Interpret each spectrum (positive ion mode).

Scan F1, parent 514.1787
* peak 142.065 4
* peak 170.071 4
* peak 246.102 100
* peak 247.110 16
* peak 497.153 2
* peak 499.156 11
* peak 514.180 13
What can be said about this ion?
Formula candidates: C25H28N3O9+ 0.13. Retention time: 30.7 min.

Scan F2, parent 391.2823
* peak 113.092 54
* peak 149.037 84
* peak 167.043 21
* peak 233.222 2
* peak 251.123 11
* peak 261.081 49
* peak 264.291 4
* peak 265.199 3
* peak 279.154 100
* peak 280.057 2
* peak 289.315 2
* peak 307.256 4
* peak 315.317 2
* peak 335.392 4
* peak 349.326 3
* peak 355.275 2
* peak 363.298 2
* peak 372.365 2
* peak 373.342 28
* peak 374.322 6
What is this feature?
Tentative composition C24H39O4+. Much of the strong signal is not assigned to this ion. Retention time: 30.8 min.

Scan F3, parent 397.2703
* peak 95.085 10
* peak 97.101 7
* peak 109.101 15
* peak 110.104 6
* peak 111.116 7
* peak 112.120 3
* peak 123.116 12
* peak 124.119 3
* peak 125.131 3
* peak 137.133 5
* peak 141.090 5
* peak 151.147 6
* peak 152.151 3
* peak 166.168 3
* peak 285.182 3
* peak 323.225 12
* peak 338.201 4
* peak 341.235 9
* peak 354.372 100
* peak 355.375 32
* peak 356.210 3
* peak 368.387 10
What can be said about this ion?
By mass alone: 123.116 C9H15+, 111.116 C8H15+, 109.101 C8H13+, 97.101 C7H13+, 95.085 C7H11+. Retention time: 30.8 min.

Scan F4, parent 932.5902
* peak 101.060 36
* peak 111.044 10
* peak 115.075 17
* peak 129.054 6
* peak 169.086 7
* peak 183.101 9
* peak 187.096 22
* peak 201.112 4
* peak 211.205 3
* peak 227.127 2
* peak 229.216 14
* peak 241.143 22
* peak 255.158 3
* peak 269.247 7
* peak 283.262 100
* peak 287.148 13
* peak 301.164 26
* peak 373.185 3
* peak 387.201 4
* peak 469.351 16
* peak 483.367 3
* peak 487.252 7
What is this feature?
By mass alone: 129.054 C6H9O3+, 115.075 C6H11O2+, 111.044 C6H7O2+, 101.060 C5H9O2+. Retention time: 30.8 min.

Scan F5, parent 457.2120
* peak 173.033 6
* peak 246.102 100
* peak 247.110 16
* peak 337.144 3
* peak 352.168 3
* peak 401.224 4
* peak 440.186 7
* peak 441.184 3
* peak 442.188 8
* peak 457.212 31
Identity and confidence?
[M+H]+ of C29H24N6; probably Sudan Black B, CC1(C)Nc2cccc3c(N=Nc4ccc(N=Nc5ccccc5)c5ccccc45)ccc(c23)N1 or a near isomer. Retention time: 31.1 min.
Peak assignments: 246.102 C16H12N3+; 247.110 C16H13N3+•; 440.186 C29H22N5+ loss of NH3; 457.212 precursor
Structure candidates for C29H24N6 [M+H]+, most likely first: Sudan Black B, CC1(C)Nc2cccc3c(N=Nc4ccc(N=Nc5ccccc5)c5ccccc45)ccc(c23)N1 (34%); CC1(C)Nc2cccc3ccc(N=Nc4ccc(N=Nc5ccccc5)c5ccccc45)c(c23)N1 (8%); not listed (58%)

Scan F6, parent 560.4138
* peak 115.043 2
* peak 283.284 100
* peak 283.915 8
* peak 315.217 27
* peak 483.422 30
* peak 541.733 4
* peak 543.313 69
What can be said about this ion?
Tentative composition C30H58NO8+. This scan alone may not settle the call. Much of the strong signal is not assigned to this ion. Retention time: 31.1 min.

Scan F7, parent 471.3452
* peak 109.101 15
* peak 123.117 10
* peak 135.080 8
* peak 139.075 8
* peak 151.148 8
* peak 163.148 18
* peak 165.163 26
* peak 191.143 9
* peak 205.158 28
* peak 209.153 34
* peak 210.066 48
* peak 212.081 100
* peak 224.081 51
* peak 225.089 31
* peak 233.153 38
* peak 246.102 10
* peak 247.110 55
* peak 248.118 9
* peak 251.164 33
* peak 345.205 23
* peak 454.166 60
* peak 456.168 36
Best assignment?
Ion formula C30H47O4+; adduct and structure open. This scan alone may not settle the call. Retention time: 31.2 min.

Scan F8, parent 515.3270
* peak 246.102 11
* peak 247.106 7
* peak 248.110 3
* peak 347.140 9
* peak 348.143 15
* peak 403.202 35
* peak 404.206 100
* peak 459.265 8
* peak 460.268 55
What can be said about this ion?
Tentative composition C31H48O4P+. This scan alone may not settle the call. Much of the strong signal is not assigned to this ion. Retention time: 31.4 min.

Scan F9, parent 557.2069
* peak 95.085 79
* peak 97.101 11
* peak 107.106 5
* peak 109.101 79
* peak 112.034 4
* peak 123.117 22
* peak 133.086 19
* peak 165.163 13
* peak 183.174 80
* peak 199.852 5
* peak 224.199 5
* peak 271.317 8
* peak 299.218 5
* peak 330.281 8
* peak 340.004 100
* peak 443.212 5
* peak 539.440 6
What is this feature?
By mass alone: 165.163 C12H21+, 133.086 C6H13O3+, 123.117 C9H15+, 109.101 C8H13+, 97.101 C7H13+, 95.085 C7H11+. Often a marker: 133.086 (polyethylene glycol unit); isomers are possible. Formula candidates: C23H33N4O12+ 0.11. Retention time: 31.6 min.

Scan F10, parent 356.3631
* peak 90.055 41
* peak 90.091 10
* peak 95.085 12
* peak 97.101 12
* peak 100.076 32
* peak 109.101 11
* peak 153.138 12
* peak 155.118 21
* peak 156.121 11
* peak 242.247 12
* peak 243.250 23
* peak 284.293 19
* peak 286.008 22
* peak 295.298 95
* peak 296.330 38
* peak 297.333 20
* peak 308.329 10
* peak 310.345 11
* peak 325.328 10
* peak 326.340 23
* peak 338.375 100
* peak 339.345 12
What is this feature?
By mass alone: 155.118 C8H15N2O+, 153.138 C9H17N2+, 109.101 C8H13+, 100.076 C5H10NO+, 97.101 C7H13+, 95.085 C7H11+, 90.091 C4H12NO+, 90.055 C3H8NO2+. Retention time: 31.6 min.

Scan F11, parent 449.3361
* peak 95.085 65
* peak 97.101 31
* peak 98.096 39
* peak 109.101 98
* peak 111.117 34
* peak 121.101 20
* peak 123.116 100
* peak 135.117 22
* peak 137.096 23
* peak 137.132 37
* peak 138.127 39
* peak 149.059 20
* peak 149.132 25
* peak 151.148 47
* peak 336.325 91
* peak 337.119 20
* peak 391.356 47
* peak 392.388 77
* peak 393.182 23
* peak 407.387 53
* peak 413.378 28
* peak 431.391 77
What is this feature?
Formula candidates: C26H45N2O4+ 0.83. The first would be C26H44N2O4 as [M+H]+. If C26H45N2O4+: fragment formulas: 336.325 C22H42NO+, 151.148 C11H19+, 149.132 C11H17+, 149.059 C9H9O2+, 138.127 C9H16N+, 137.132 C10H17+, 137.096 C9H13O+, 135.117 C10H15+, 123.116 C9H15+, 121.101 C9H13+, 111.117 C8H15+, 109.101 C8H13+, 98.096 C6H12N+, 97.101 C7H13+, 95.085 C7H11+. Retention time: 31.7 min.

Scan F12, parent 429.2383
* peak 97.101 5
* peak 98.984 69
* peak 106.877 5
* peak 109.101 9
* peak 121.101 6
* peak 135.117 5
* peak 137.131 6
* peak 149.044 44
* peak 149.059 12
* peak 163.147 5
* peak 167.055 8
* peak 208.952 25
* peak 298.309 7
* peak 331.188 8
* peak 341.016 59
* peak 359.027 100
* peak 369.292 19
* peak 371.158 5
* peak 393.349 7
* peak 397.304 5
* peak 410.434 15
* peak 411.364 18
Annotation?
Reads as siloxane background ion. Retention time: 32.1 min.

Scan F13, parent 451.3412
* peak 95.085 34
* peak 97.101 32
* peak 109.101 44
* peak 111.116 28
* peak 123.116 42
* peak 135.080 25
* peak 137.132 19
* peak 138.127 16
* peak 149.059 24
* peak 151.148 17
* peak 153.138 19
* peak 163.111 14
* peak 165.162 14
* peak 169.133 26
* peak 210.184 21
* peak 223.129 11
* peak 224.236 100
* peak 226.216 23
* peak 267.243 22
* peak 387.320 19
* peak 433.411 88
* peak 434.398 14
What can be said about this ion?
By mass alone: 153.138 C9H17N2+, 151.148 C11H19+, 138.127 C9H16N+, 137.132 C10H17+, 135.080 C9H11O+, 123.116 C9H15+, 111.116 C8H15+, 109.101 C8H13+, 97.101 C7H13+, 95.085 C7H11+. Retention time: 32.2 min.

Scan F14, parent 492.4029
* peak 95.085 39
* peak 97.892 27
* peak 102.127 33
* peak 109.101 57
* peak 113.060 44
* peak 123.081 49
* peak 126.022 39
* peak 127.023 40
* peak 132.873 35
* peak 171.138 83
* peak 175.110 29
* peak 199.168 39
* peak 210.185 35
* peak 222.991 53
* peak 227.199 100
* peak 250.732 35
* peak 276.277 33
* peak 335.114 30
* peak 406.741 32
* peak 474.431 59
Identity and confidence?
Tentative composition C30H54NO4+. Retention time: 32.2 min.
Peak assignments: 95.085 C7H11+; 102.127 C6H16N+; 109.101 C8H13+; 113.060 C6H9O2+; 123.081 C8H11O+; 171.138 C10H19O2+; 199.168 C12H23O2+; 210.185 C13H24NO+; 227.199 C14H27O2+

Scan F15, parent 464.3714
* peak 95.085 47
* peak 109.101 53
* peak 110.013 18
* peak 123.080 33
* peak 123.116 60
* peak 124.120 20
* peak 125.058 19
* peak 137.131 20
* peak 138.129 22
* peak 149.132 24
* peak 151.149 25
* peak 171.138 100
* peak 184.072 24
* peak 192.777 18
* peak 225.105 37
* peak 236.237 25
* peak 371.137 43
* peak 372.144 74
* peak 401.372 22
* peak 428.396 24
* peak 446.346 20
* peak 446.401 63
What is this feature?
Tentative composition C28H50NO4+. Retention time: 32.2 min.

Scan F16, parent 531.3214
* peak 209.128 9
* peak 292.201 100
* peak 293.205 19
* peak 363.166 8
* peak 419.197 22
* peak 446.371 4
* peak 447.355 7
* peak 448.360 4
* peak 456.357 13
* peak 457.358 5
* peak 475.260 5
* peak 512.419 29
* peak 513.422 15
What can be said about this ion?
Tentative composition C34H39N6+. This scan alone may not settle the call. Retention time: 32.5 min.

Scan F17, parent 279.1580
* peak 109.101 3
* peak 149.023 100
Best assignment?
[M+H]+ of C16H22O4; a weak lead is Dibutyl phthalate, CCCCOC(=O)c1ccccc1C(=O)OCCCC or something close to it. Retention time: 32.6 min.
Peak assignments: 149.023 C8H5O3+ loss of C8H18O
Structure candidates for C16H22O4 [M+H]+, most likely first: Dibutyl phthalate, CCCCOC(=O)c1ccccc1C(=O)OCCCC (52%); Diisobutyl phthalate, CC(C)COC(=O)c1ccccc1C(=O)OCC(C)C (7%); MEHP, CCCCC(CC)COC(=O)c1ccccc1C(=O)O (5%); not listed (36%)

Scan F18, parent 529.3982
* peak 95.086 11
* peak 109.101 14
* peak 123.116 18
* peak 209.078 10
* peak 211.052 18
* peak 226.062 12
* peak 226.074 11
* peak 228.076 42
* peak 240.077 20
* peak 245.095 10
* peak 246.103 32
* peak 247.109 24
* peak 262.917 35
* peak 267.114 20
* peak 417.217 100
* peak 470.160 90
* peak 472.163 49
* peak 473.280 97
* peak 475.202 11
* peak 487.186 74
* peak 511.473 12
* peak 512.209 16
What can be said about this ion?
Tentative composition C32H53N2O4+. This scan alone may not settle the call. Much of the strong signal is not assigned to this ion. Retention time: 32.7 min.

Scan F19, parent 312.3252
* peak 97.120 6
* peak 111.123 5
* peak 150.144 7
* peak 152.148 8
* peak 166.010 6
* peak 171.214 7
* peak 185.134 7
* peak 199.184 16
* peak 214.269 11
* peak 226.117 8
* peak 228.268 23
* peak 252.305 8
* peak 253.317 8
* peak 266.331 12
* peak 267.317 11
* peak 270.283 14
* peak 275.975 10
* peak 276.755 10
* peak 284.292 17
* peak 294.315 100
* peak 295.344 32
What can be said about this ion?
Ion formula C20H42NO+; adduct and structure open. Retention time: 32.7 min.

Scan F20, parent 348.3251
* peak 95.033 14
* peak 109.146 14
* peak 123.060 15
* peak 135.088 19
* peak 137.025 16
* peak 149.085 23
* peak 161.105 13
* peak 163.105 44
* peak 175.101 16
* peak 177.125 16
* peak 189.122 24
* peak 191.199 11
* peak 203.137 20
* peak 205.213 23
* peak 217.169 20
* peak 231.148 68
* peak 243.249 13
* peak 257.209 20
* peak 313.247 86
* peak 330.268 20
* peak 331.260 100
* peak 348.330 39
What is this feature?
Ion formula C23H42NO+; adduct and structure open. This scan alone may not settle the call. Much of the strong signal is not assigned to this ion. Retention time: 32.7 min.

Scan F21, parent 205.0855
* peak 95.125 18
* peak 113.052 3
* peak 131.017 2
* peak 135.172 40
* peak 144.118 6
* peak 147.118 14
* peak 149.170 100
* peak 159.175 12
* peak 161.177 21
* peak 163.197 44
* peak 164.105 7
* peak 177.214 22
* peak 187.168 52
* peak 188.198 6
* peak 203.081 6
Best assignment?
Tentative composition C12H13O3+. This scan alone may not settle the call. Much of the strong signal is not assigned to this ion. Retention time: 32.8 min.

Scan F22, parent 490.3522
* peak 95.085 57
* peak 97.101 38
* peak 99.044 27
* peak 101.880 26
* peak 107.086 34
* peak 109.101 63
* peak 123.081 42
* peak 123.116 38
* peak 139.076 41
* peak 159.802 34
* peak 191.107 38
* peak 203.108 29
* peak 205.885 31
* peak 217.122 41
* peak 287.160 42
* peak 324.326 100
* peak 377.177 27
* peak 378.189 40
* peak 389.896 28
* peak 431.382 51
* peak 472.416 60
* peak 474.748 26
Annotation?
By mass alone: 123.081 C8H11O+, 109.101 C8H13+, 107.086 C8H11+, 99.044 C5H7O2+, 97.101 C7H13+, 95.085 C7H11+. Retention time: 32.8 min.

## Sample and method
Sample origin: Homo sapiens
Acquired on: LTQ Orbitrap Velos
This injection: time: 0 h; material: primary lung fibroblasts; treatment: icMERS-CoV infection; method: lipidomics LC-MS/MS, HSST3 column, positive mode
Study: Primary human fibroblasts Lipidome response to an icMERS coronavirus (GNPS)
